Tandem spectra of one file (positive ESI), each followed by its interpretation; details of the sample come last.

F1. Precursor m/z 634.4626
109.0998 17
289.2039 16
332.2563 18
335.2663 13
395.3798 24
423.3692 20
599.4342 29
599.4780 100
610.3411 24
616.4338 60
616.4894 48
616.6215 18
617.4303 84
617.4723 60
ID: Tentative composition C37H64NO7+. Another ion of the same compound would help confirm this. Elutes at 9.6 min.

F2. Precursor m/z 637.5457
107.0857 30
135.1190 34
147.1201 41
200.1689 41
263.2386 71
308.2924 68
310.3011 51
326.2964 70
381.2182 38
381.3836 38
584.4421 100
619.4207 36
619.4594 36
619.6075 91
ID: Fragments with one fitting formula: 107.0857 C8H11+. No formula scored well. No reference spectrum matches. Elutes at 9.5 min.

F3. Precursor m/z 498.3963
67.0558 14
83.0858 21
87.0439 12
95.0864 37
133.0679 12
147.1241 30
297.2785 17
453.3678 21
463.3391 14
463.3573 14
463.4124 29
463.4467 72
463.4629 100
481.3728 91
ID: Precursor loses NH3 to 481.3728, H2O + NH3 to 463.3573. Fragments with one fitting formula: 147.1241 C5H15N4O+, 95.0864 C7H11+, 87.0439 C4H7O2+, 83.0858 C6H11+, 67.0558 C5H7+. No formula scored well. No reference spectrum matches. Elutes at 9.5 min.

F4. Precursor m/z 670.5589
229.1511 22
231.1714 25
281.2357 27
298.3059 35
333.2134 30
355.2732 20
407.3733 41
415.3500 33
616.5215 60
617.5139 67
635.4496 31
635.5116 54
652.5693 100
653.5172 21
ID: No formula scored well. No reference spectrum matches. Elutes at 9.6 min.

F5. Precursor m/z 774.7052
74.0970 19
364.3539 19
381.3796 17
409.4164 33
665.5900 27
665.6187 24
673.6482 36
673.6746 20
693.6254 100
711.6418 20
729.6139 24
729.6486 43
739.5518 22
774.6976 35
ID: Precursor loses C2H7N to 729.6486. Fragments with one fitting formula: 74.0970 C4H12N+. No formula scored well. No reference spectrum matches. Elutes at 9.5 min.

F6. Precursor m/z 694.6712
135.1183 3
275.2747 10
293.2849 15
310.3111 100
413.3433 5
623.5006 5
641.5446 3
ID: Candidate ion formulas, none certain: C44H88NO4+, score 0.79. Under C44H88NO4+: peaks explained: 310.3111 C20H40NO+, 293.2849 C20H37O+, 275.2747 C20H35+. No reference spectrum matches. Elutes at 9.5 min.

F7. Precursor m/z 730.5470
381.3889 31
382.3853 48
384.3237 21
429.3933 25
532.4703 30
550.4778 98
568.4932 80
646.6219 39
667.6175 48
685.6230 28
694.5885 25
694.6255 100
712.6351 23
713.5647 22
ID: Tentative composition C40H76NO10+. Elutes at 9.7 min.

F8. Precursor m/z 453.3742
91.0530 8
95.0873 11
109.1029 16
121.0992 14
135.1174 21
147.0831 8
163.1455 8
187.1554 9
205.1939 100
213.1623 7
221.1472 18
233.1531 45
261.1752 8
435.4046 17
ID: Fragments with one fitting formula: 135.1174 C10H15+. No formula scored well. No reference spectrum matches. Elutes at 9.5 min.

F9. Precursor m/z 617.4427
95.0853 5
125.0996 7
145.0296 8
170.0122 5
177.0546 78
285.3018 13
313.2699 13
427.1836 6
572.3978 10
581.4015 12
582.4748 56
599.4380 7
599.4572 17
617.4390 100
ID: Tentative composition C37H61O7+. Elutes at 9.5 min.

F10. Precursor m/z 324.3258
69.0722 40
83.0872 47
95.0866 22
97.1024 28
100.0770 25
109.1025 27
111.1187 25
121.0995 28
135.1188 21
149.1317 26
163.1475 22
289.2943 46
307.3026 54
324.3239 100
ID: A weak lead: FA 21:1 amide, C21H41NO, [M+H]+. Estimated probability 0.57. Elutes at 9.6 min.
Peaks:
83.0872 C6H11+
95.0866 C7H11+
97.1024 C7H13+
100.0770 C5H10NO+
109.1025 C8H13+
149.1317 C11H17+
163.1475 C12H19+
307.3026 C21H39O+ (NH3 lost)
324.3239 precursor

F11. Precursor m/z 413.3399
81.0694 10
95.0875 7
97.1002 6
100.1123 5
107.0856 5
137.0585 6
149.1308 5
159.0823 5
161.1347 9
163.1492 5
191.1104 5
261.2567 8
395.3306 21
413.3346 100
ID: Precursor loses H2O to 395.3306. Fragments with one fitting formula: 163.1492 C12H19+, 100.1123 C6H14N+, 97.1002 C7H13+. No formula scored well. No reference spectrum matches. Elutes at 9.7 min.

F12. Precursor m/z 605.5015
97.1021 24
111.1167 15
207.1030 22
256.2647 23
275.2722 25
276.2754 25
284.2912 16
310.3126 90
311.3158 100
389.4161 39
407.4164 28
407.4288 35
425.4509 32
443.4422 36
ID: Tentative composition C34H69O8+. This scan alone may not settle the call. Some main peaks are unassigned, so the spectrum may be mixed. Elutes at 9.4 min.

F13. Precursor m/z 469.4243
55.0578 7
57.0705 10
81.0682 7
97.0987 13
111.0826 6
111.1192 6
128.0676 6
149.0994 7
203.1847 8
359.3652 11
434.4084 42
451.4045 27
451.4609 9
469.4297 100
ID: Ion formula C29H57O4+; adduct and structure open. This scan alone may not settle the call. Elutes at 9.6 min.

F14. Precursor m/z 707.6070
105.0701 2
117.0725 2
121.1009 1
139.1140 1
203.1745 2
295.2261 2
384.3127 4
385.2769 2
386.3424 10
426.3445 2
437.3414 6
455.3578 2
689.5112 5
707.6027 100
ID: Ion C44H80N2NaO3+, likely [M+Na]+ of C44H80N2O3; structure open. Another ion of the same compound would help confirm this. Estimated probability 0.82. Elutes at 9.6 min.
Peaks:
105.0701 C8H9+
121.1009 C9H13+
203.1745 C10H23N2O2+
437.3414 C28H46NaO2+
455.3578 C27H48N2NaO2+
707.6027 precursor

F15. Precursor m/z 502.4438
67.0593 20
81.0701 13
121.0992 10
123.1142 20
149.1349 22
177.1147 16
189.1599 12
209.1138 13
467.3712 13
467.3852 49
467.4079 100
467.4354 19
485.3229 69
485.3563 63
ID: Tentative composition C29H60NO5+. Some main peaks are unassigned, so the spectrum may be mixed. Elutes at 9.7 min.

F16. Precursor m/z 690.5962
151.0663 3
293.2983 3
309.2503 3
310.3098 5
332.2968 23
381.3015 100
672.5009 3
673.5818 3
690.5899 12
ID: Tentative composition C41H81NNaO5+. Another ion of the same compound would help confirm this. Estimated probability 0.84. Elutes at 9.4 min.
Peaks:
310.3098 C20H40NO+
332.2968 C22H38NO+

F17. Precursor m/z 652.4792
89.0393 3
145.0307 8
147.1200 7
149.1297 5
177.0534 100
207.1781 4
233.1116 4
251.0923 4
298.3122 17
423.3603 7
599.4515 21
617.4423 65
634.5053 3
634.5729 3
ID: Tentatively COc1cc(C=CC(=O)OCCCCCCCCCCCCCCCCCCCCCCCC(=O)OCC(O)CO)ccc1O or a related isomer (C37H62O8, [M+NH4]+). Likely class: Cinnamic acids and derivatives. Estimated probability 0.51. Elutes at 9.6 min.
Peaks:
177.0534 C10H9O3+
298.3122 C19H40NO+
599.4515 C34H63O8+ (C3H3N lost)
617.4423 C37H61O7+ (H2O + NH3 lost)
Possible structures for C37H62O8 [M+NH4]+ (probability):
COc1cc(C=CC(=O)OCCCCCCCCCCCCCCCCCCCCCCCC(=O)OCC(O)CO)ccc1O: 0.23
COc1cc(C=CC(=O)OCC(O)COC(=O)CCCCCCCCCCCCCCCCCCCCCCCO)ccc1O (in silico): 0.07
something else: 0.70

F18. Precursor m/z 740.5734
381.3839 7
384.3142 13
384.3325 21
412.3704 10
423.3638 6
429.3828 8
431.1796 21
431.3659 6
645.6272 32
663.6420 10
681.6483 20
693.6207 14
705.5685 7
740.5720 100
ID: No formula scored well. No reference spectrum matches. Elutes at 9.5 min.

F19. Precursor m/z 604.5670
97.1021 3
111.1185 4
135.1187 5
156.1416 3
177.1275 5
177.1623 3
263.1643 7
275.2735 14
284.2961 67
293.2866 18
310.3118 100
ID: Candidate ion formulas, none certain: C39H74NO3+, score 0.78. Under C39H74NO3+: fragments: 310.3118 C20H40NO+, 293.2866 C20H37O+, 284.2961 C18H38NO+, 275.2735 C20H35+, 263.1643 C16H23O3+, 177.1275 C12H17O+. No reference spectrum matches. Elutes at 9.4 min.

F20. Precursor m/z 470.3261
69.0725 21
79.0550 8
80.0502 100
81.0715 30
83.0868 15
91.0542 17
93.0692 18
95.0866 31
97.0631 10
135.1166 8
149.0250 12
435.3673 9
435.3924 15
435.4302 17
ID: Fragments with one fitting formula: 95.0866 C7H11+, 83.0868 C6H11+, 81.0715 C6H9+, 80.0502 C5H6N+, 79.0550 C6H7+. Candidate ion formulas, none certain: C29H44NO4+, score 0.44. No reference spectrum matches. Elutes at 9.4 min.

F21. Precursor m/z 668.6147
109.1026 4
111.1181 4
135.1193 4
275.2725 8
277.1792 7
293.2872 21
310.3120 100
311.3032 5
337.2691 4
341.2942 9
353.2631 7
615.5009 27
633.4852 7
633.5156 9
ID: Tentative composition C41H82NO5+. This scan alone may not settle the call. Estimated probability 0.76. Elutes at 9.4 min.
Peaks:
109.1026 C8H13+
275.2725 C20H35+
277.1792 C17H25O3+
310.3120 C20H40NO+

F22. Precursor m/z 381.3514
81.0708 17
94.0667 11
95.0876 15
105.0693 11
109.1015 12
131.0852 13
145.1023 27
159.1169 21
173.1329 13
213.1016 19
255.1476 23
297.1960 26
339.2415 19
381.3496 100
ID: Tentative composition C28H45+. Estimated probability 0.59. Elutes at 9.6 min.
Peaks:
81.0708 C6H9+
105.0693 C8H9+
109.1015 C8H13+
131.0852 C10H11+
145.1023 C11H13+
159.1169 C12H15+
173.1329 C13H17+
381.3496 precursor

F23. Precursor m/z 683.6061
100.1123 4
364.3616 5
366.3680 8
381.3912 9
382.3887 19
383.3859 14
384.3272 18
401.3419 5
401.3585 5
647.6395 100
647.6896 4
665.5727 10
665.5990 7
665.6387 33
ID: Tentative composition C44H79N2O3+. Another ion of the same compound would help confirm this. Some main peaks are unassigned, so the spectrum may be mixed. Elutes at 9.5 min.

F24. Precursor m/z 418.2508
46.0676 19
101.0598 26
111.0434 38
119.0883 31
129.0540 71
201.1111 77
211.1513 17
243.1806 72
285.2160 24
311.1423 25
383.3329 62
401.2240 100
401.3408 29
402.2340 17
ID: Precursor loses NH3 to 401.2240. No formula scored well. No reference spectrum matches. Elutes at 9.5 min.

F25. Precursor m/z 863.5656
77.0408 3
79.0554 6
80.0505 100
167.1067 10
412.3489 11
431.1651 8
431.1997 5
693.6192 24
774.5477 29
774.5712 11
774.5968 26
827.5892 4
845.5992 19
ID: Fragments with one fitting formula: 80.0505 C5H6N+, 79.0554 C6H7+. No formula scored well. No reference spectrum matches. Elutes at 9.5 min.

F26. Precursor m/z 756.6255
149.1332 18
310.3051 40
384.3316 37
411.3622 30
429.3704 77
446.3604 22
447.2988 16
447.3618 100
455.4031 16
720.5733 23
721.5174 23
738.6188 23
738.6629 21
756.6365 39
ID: Precursor loses H2O to 738.6188. Fragments with one fitting formula: 149.1332 C11H17+. No formula scored well. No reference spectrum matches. Elutes at 9.4 min.

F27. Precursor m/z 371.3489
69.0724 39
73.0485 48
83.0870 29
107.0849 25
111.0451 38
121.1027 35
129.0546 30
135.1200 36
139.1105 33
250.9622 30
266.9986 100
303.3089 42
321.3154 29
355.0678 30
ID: Fragments with one fitting formula: 121.1027 C9H13+, 83.0870 C6H11+. No formula scored well. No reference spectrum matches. Elutes at 9.5 min.

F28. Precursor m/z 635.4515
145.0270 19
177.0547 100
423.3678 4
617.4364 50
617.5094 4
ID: Tentatively COc1cc(C=CC(=O)OCCCCCCCCCCCCCCCCCCCCCCCC(=O)OCC(O)CO)ccc1O or a related isomer (C37H62O8, [M+H]+). Likely class: Cinnamic acids and derivatives. Estimated probability 0.51. Elutes at 9.6 min.
Peaks:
177.0547 C10H9O3+
617.4364 C37H61O7+ (H2O lost)
Possible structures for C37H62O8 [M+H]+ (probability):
COc1cc(C=CC(=O)OCCCCCCCCCCCCCCCCCCCCCCCC(=O)OCC(O)CO)ccc1O: 0.36
COc1cc(C=CC(=O)OCC(O)COC(=O)CCCCCCCCCCCCCCCCCCCCCCCO)ccc1O (in silico): 0.04
something else: 0.60

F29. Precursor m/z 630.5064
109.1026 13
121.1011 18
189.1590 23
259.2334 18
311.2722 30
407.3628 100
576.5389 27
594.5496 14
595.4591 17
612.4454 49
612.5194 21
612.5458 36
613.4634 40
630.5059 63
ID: Fragments with one fitting formula: 109.1026 C8H13+. No formula scored well. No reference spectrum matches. Elutes at 9.5 min.

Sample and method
Source given for the study: unidentified soil organisms
Instrument: TripleTOF 5600
Sample: method: positive mode, TripleTOF 5600; material: soil
Project: Nitrogen deposition soil samples
Tags: untargeted soil metabolomics
